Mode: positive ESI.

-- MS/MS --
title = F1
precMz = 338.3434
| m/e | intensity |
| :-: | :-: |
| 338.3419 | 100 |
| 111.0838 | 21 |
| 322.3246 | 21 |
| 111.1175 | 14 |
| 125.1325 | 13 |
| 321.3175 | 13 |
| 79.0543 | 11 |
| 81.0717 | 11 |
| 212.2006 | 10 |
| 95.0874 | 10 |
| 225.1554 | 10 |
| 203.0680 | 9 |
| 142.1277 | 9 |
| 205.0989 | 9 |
Precursor loses NH3 to 321.3175. Small ions: 125.1325 C9H17+, 79.0543 C6H7+. No formula scored well. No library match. Retention time: 11.8 min.

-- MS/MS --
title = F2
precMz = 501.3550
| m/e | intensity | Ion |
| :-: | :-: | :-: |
| 501.3553 | 100 | C29H50NaO5+ precursor |
| 375.2901 | 23 | C24H39O3+ |
| 376.2942 | 6 |  |
| 499.2898 | 2 |  |
| 149.0600 | 1 | C9H9O2+ |
| 377.2918 | 1 |  |
| 498.3638 | 1 |  |
| 499.3644 | 1 |  |
| 197.0820 | 1 |  |
| 223.0870 | 1 |  |
| 259.0929 | 1 |  |
| 459.3823 | 1 |  |
| 358.2831 | 1 |  |
| 189.0579 | 1 |  |
C29H50NaO5+; most likely C29H50O5 as [M+Na]+. No structure assigned. Another ion of the same compound would help confirm this. Retention time: 11.7 min.

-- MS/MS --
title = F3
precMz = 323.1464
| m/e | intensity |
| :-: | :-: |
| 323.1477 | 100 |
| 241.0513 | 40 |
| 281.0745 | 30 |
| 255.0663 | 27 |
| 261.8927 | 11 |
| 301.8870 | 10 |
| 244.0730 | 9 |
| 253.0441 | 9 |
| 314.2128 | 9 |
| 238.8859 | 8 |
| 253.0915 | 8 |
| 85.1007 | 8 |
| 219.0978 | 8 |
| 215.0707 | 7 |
Small ions: 85.1007 C6H13+. No formula scored well. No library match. Retention time: 12.0 min.

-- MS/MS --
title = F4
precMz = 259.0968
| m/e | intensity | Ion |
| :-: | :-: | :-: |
| 259.0966 | 100 | C15H15O4+ precursor |
| 229.0497 | 36 | C13H9O4+ |
| 205.0509 | 14 |  |
| 217.0488 | 13 | C12H9O4+ |
| 189.0572 | 8 |  |
| 227.0681 | 7 |  |
| 201.0548 | 7 | C12H9O3+ |
| 244.0736 | 6 | C14H12O4+• |
| 217.0875 | 4 |  |
| 161.0606 | 4 | C10H9O2+ |
| 231.0616 | 3 |  |
| 241.0865 | 3 | C15H13O3+ |
| 213.0565 | 3 |  |
| 203.0701 | 3 | C12H11O3+ |
Composition C15H15O4+; not identified further. A better scan would help confirm this. Retention time: 11.9 min.

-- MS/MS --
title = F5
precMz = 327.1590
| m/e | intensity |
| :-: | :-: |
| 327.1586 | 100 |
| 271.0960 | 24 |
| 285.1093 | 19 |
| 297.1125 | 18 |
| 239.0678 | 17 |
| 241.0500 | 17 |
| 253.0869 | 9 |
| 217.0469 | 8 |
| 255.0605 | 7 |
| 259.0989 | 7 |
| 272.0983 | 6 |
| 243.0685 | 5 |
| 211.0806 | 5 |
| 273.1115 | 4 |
Composition C20H23O4+; not identified further. A better scan would help confirm this. Retention time: 11.9 min.

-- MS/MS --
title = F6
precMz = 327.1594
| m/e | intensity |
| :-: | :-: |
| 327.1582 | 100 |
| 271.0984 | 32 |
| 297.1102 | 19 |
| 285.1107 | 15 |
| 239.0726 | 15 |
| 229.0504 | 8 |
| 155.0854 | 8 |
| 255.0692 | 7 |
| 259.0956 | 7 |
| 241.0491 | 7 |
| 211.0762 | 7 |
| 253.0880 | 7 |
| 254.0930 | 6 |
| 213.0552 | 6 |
Composition C20H23O4+; not identified further. A better scan would help confirm this. Retention time: 11.9 min.

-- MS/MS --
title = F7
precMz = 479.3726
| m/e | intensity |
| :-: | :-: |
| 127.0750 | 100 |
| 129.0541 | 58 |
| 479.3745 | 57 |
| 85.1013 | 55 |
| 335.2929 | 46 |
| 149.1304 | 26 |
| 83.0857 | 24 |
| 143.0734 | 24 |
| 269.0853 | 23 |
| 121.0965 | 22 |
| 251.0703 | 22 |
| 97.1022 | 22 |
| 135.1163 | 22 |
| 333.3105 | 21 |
Tentative composition C29H51O5+. Retention time: 11.6 min.

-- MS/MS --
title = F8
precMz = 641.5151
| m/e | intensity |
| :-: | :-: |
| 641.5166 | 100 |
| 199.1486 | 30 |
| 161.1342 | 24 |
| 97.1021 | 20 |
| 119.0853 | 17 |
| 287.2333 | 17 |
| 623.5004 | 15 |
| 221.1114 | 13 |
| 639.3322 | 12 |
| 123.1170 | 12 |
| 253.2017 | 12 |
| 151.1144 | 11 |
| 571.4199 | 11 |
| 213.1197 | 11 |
Tentative composition C41H69O5+. Retention time: 11.7 min.

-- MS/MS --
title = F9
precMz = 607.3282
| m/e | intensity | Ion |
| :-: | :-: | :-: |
| 607.3295 | 100 | C37H43N4O4+ precursor |
| 561.2856 | 38 | C35H37N4O3+ |
| 562.2895 | 16 |  |
| 460.2275 | 14 | C32H30NO2+ |
| 449.2372 | 14 |  |
| 461.2301 | 10 | C27H31N3O4+• |
| 447.2172 | 9 | C29H27N4O+ |
| 421.2437 | 7 |  |
| 477.2337 | 7 | C35H29N2+ |
| 407.2175 | 6 |  |
| 446.2092 | 6 | C29H26N4O+• |
| 445.2054 | 5 |  |
| 550.2914 | 5 |  |
| 533.2638 | 5 |  |
Tentative composition C37H43N4O4+. Retention time: 11.9 min.

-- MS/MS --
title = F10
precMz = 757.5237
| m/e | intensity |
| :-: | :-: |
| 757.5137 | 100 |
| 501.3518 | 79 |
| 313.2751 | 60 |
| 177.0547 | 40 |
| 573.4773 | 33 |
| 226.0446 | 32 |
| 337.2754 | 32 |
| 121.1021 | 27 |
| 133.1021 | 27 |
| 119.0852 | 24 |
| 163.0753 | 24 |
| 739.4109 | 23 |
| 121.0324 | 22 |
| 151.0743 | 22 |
Tentative composition C45H73O9+. A better scan would help confirm this. Retention time: 11.7 min.

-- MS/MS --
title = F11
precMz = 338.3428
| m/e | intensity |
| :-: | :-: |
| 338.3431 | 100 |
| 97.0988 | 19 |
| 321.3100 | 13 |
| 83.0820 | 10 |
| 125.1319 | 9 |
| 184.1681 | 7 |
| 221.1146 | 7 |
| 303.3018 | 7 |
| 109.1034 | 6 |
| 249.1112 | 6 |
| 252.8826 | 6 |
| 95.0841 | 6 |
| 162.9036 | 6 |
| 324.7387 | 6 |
Composition C22H44NO+; not identified further. A better scan would help confirm this. Retention time: 11.8 min.

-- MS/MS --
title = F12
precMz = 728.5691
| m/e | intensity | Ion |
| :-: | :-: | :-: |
| 147.0440 | 100 | C9H7O2+ |
| 276.2691 | 68 | C19H34N+ |
| 548.5057 | 56 |  |
| 710.5585 | 51 | C41H76NO8+ |
| 599.5014 | 31 | C39H67O4+ |
| 725.5088 | 30 |  |
| 565.4905 | 21 |  |
| 711.5583 | 20 |  |
| 549.5098 | 16 |  |
| 530.4935 | 14 | C35H64NO2+ |
| 264.2656 | 14 |  |
| 135.1148 | 14 |  |
| 148.0476 | 12 |  |
| 259.2467 | 11 |  |
Tentative composition C41H78NO9+. A better scan would help confirm this. Retention time: 11.8 min.

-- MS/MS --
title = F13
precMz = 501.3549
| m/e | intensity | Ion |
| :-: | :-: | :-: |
| 501.3552 | 100 | C29H50NaO5+ precursor |
| 375.2856 | 13 | C22H40NaO3+ |
| 376.2916 | 4 |  |
| 499.2492 | 2 |  |
| 109.0260 | 1 | C4H6NaO2+ |
| 149.0202 | 1 | C6H6NaO3+ |
| 150.0302 | 1 |  |
| 403.3177 | 1 | C24H44NaO3+ |
| 483.3426 | 1 |  |
| 498.4062 | 1 |  |
| 397.1102 | 1 |  |
| 148.0522 | 1 |  |
| 108.0208 | 1 |  |
| 377.3080 | 1 |  |
C29H50NaO5+; most likely C29H50O5 as [M+Na]+. No structure assigned. Another ion of the same compound would help confirm this. Retention time: 11.6 min.

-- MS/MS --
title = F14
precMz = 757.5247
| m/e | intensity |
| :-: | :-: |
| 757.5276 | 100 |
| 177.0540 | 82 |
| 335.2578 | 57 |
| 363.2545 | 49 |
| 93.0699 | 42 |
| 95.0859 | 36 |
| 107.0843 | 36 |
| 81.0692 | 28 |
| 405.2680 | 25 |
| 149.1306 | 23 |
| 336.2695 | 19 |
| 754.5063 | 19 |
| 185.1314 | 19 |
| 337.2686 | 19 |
Tentative composition C45H73O9+. A better scan would help confirm this. Retention time: 11.7 min.

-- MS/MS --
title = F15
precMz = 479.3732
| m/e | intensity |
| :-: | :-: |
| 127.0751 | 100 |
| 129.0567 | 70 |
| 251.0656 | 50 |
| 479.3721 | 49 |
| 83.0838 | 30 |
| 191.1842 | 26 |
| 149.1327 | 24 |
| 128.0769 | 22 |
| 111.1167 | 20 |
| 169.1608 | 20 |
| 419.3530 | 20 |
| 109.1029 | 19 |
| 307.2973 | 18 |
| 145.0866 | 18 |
Tentative composition C29H51O5+. Some main peaks are unassigned, so the spectrum may be mixed. Retention time: 11.7 min.

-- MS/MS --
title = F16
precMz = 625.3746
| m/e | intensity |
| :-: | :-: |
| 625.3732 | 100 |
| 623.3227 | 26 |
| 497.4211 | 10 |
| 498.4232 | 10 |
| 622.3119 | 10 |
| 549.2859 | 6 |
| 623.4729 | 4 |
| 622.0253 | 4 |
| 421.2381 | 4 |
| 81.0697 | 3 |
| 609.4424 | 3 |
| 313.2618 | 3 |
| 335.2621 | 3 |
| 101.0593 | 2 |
Small ions: 101.0593 C5H9O2+, 81.0697 C6H9+. No formula scored well. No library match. Retention time: 11.8 min.

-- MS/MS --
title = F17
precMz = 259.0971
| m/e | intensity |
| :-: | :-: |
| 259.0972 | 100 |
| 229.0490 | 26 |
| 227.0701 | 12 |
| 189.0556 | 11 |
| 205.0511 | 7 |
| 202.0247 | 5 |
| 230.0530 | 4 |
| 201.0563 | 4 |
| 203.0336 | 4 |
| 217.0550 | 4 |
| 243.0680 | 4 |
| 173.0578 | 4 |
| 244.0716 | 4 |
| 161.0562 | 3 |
Composition C15H15O4+; not identified further. A better scan would help confirm this. Retention time: 11.9 min.

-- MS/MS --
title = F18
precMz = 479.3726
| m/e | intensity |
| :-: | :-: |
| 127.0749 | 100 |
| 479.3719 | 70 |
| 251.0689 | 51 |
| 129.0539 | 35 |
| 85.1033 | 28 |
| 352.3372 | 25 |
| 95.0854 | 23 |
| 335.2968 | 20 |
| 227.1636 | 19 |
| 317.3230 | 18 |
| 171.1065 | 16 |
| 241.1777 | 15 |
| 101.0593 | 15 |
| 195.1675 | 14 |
Tentative composition C29H51O5+. Retention time: 11.6 min.

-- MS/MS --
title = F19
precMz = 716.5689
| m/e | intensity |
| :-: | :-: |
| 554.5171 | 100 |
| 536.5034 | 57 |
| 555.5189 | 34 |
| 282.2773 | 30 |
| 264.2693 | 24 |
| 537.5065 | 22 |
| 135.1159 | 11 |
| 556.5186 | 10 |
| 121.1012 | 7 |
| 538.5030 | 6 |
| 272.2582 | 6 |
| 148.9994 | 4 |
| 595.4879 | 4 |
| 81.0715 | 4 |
Composition C40H78NO9+; not identified further. A better scan would help confirm this. Retention time: 11.8 min.

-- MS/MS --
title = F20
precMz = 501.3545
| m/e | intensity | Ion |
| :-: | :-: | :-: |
| 501.3539 | 100 | C29H50NaO5+ precursor |
| 375.2857 | 20 | C22H40NaO3+ |
| 376.2875 | 6 |  |
| 499.2425 | 2 |  |
| 499.3462 | 1 |  |
| 377.2955 | 1 |  |
| 239.1318 | 1 |  |
| 150.0266 | 1 |  |
| 135.1167 | 1 | C10H15+ |
| 195.1019 | 1 | C11H15O3+ |
| 149.0518 | 1 |  |
| 499.2108 | 1 |  |
| 245.1174 | 1 |  |
| 225.0860 | 1 |  |
C29H50NaO5+; most likely C29H50O5 as [M+Na]+. No structure assigned. Another ion of the same compound would help confirm this. Retention time: 11.6 min.

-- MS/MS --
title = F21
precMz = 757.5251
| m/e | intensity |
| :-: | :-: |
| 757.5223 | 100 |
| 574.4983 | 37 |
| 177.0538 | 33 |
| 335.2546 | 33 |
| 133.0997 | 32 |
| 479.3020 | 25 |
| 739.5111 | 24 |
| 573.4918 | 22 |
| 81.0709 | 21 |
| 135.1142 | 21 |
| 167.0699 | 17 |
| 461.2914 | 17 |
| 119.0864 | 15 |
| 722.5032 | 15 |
Tentative composition C45H73O9+. Retention time: 11.9 min.

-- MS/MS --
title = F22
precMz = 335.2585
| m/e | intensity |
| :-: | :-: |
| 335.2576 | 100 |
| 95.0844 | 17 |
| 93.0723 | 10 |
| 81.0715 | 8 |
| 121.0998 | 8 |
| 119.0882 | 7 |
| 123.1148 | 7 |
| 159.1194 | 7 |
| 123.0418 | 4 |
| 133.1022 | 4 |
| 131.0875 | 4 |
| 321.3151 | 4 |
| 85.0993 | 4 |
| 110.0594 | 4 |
Tentative composition C21H35O3+. Retention time: 11.9 min.

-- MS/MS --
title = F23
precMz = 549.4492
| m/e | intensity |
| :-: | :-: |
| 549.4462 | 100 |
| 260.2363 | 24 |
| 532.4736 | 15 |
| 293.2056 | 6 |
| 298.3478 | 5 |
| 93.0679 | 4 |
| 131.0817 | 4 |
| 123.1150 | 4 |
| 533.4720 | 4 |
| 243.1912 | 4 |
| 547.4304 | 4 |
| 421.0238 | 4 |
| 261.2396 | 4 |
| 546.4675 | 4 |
Small ions: 131.0817 C5H11N2O2+. No formula scored well. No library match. Retention time: 12.0 min.

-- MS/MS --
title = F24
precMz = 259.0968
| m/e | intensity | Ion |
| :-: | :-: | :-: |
| 259.0976 | 100 | C15H15O4+ precursor |
| 229.0486 | 26 | C13H9O4+ |
| 205.0503 | 10 | C11H9O4+ |
| 227.0711 | 9 | C14H11O3+ |
| 217.0496 | 9 | C12H9O4+ |
| 189.0549 | 7 | C11H9O3+ |
| 243.0658 | 6 | C14H11O4+ |
| 244.0724 | 5 | C14H12O4+• |
| 201.0537 | 4 | C12H9O3+ |
| 230.0525 | 3 |  |
| 177.0543 | 3 | C10H9O3+ |
| 216.0768 | 3 |  |
| 231.0999 | 3 |  |
| 202.0270 | 3 | C11H6O4+• |
C15H15O4+; most likely C15H14O4 as [M+H]+. No structure assigned. Retention time: 11.9 min.
Chance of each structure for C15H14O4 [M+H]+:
- 24% Xanthoxyletin, COc1c2c(cc3oc(=O)ccc13)OC(C)(C)C=C2
- 7% 5-Methoxyseselin, COc1cc2c(c3oc(=O)ccc13)C=CC(C)(C)O2
- 69% none of these

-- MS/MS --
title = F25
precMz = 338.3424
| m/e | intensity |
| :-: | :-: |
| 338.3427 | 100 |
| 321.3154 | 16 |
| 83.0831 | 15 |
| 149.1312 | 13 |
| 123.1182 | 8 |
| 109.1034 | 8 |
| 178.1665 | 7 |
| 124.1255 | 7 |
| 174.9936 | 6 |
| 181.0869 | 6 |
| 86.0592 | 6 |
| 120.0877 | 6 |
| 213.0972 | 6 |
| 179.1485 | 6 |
Tentative composition C22H44NO+. Retention time: 11.8 min.

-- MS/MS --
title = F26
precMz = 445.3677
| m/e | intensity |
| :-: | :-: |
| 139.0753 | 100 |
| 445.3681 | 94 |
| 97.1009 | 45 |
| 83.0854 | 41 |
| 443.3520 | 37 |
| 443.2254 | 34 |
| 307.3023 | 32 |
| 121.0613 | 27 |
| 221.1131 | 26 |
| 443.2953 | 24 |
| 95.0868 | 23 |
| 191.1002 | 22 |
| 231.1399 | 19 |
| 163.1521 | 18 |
Tentative composition C29H49O3+. Retention time: 12.0 min.

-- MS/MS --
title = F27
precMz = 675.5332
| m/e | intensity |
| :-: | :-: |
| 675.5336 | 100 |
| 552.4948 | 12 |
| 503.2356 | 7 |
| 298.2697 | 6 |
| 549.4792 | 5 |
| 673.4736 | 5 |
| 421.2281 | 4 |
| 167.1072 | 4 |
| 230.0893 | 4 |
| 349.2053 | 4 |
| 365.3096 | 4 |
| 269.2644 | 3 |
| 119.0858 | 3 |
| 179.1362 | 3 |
Small ions: 167.1072 C10H15O2+, 119.0858 C9H11+. No formula scored well. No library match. Retention time: 11.8 min.

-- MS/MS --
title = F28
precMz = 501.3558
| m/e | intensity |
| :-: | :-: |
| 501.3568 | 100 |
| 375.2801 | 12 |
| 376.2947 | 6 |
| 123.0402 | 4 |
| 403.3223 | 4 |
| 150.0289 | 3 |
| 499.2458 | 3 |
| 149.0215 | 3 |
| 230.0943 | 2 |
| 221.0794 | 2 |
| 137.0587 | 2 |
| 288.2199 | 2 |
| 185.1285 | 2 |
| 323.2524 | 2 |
Tentative composition C29H50NaO5+. Another ion of the same compound would help confirm this. Retention time: 11.6 min.

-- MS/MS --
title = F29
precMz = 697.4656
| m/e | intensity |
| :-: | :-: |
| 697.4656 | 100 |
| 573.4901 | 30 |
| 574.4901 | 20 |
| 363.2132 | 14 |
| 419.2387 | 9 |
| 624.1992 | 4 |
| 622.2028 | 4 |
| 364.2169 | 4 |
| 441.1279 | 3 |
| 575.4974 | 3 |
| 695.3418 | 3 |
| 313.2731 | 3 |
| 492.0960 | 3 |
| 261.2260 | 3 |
Tentative composition C40H66NaO8+. Retention time: 11.7 min.

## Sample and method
Species: Citrus sinensis
Mass spectrometer: maXis 4G
Preparation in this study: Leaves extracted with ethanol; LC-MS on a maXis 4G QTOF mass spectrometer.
Extract: ethanol
Method: maXis 4G LC-MS
Material: leaf
Data set: UCR citrus survivor study orchard samples 2018
MassIVE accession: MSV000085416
